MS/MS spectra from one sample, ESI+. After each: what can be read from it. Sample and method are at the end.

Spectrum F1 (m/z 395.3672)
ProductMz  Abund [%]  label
395.3679   100        precursor
173.1327   22         C13H17+
159.1170   65         C12H15+
147.1169   40         C11H15+
145.1012   74         C11H13+
133.1012   46
131.0856   19         C10H11+
109.1013   25         C8H13+
107.0856   23         C8H11+
105.0699   22         C8H9+
97.1013    21         C7H13+
95.0856    41         C7H11+
85.1013    23         C6H13+
83.0857    21         C6H11+
81.0701    72         C6H9+
71.0859    28         C5H11+
69.0702    25         C5H9+
57.0704    26         C4H9+
Ion C29H47+, likely [M+H-2H2O]+ of C29H50O2; structure open. Class: Steroids and steroid derivatives. Estimated probability 0.86. It comes off at 6.3 min.

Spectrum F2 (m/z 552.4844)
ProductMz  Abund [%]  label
535.4575   8          C30H63O7+
447.3467   6
283.1750   10         C12H27O7+
177.1123   14
151.0755   5          C9H11O2+
133.0860   49
131.0705   4          C6H11O3+
97.1013    7          C7H13+
89.0598    100
87.0442    9          C4H7O2+
85.1013    20         C6H13+
83.0857    6          C6H11+
81.0701    6          C6H9+
73.0651    6          C4H9O+
71.0859    29         C5H11+
69.0702    5          C5H9+
60.0449    6
57.0704    26         C4H9+
Ion C30H66NO7+, likely [M+NH4]+ of C30H62O7; structure open. Estimated probability 0.71. It comes off at 6.3 min.
Possible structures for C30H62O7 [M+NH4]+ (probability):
CCCCCCCCCCCCCCCCCCOCCOCCOCCOCCOCCOCCO 38%
other 62%

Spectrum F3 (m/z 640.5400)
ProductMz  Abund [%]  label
183.1022   11         C10H15O3+
177.1127   16
133.0860   54
119.0855   11         C9H11+
109.0649   11         C7H9O+
107.0856   11         C8H11+
99.0440    12         C5H7O2+
97.1015    11         C7H13+
95.0857    18         C7H11+
93.0700    11         C7H9+
89.0598    100
87.0442    18         C4H7O2+
85.1013    22         C6H13+
83.0857    12         C6H11+
81.0700    19         C6H9+
71.0859    31         C5H11+
69.0703    11         C5H9+
57.0704    31         C4H9+
Tentatively CCCCCCCCCCCCCCCCCCOCCOCCOCCOCCOCCOCCOCCOCCO or a related isomer (C34H70O9, [M+NH4]+). Class: Organooxygen compounds. Estimated probability 0.55. It comes off at 6.3 min.
Possible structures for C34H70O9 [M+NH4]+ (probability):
CCCCCCCCCCCCCCCCCCOCCOCCOCCOCCOCCOCCOCCOCCO 55%
other 45%

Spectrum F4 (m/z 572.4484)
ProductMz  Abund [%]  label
537.4125   32         C32H57O6+
225.1125   38         C12H17O4+
207.1017   71         C12H15O3+
183.1015   48         C10H15O3+
179.1067   29         C11H15O2+
165.0912   51         C10H13O2+
123.0805   35         C8H11O+
119.0856   33         C9H11+
109.1013   36         C8H13+
99.0441    100        C5H7O2+
97.1012    31         C7H13+
95.0856    74         C7H11+
91.0544    40         C7H7+
85.1013    30         C6H13+
81.0701    52         C6H9+
71.0858    49         C5H11+
69.0703    25         C5H9+
57.0704    40         C4H9+
Best ion formula, uncertain: C32H62NO7+. Estimated probability 0.78. It comes off at 6.3 min.

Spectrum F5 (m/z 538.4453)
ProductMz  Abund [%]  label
299.3051   12
282.2783   25         C18H36NO+
211.1330   98         C12H19O3+
193.1224   84         C12H17O2+
175.1118   60         C12H15O+
157.1014   14         C12H13+
151.1121   12         C10H15O+
147.1170   17         C11H15+
133.1012   44
129.0546   18         C6H9O3+
113.0597   24         C6H9O2+
101.0598   36         C5H9O2+
99.0441    100        C5H7O2+
95.0857    16         C7H11+
93.0697    11         C7H9+
85.0650    25         C5H9O+
81.0701    19         C6H9+
55.0548    12         C4H7+
Best ion formula, uncertain: C32H60NO5+. Estimated probability 0.86. It comes off at 6.3 min.

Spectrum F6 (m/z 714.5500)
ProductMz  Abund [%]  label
516.4767   13         C34H62NO2+
280.2625   6          C18H34NO+
263.2568   7
262.2528   100        C18H32N+
250.2531   7          C17H32N+
227.1282   7          C12H19O4+
135.1168   6          C10H15+
133.1012   6
125.0963   5
121.1011   9
119.0857   7          C9H11+
109.1013   7          C8H13+
107.0857   8          C8H11+
95.0856    11         C7H11+
93.0699    6          C7H9+
87.0441    6          C4H7O2+
83.0857    7          C6H11+
81.0701    13         C6H9+
Tentatively the lipid HexCer 34:2;O3 (C40H75NO9, [M+H]+). Estimated probability 0.64. It comes off at 6.3 min.

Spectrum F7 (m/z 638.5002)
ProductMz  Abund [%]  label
293.1744   95         C17H25O4+
195.1017   58         C11H15O3+
183.1018   86         C10H15O3+
167.1066   89         C10H15O2+
165.0911   44         C10H13O2+
151.1121   51         C10H15O+
149.0960   100        C10H13O+
147.1169   56         C11H15+
133.1013   51
121.1015   45
119.0856   58         C9H11+
109.1013   58         C8H13+
109.0648   53         C7H9O+
107.0856   54         C8H11+
99.0441    90         C5H7O2+
95.0856    97         C7H11+
93.0699    54         C7H9+
81.0701    89         C6H9+
Best ion formula, uncertain: C37H68NO7+. Estimated probability 0.59. It comes off at 6.3 min.

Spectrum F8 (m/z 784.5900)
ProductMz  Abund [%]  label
276.2321   73         C18H30NO+
184.0735   46         C5H15NO4P+
135.1168   40         C10H15+
133.1011   44
125.0964   51
121.1011   53
119.0856   41         C9H11+
109.1014   70         C8H13+
107.0856   62         C8H11+
105.0700   44         C8H9+
99.0440    42         C5H7O2+
95.0856    98         C7H11+
93.0699    42         C7H9+
83.0858    64         C6H11+
82.0653    71         C5H8N+
81.0700    100        C6H9+
71.0858    58         C5H11+
57.0704    48         C4H9+
Best ion formula, uncertain: C44H83NO8P+. Another ion of the same compound would help confirm this. Estimated probability 0.52. It comes off at 6.3 min.

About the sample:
Sample origin: Homo sapiens
Acquired on: Q Exactive
Run details: extract: ethanol-water (9:1); clinical group: healthy; material: anal region; method: C18 positive ESI, Q Exactive
Study: Amerindians UrbanizationGradient
Accession: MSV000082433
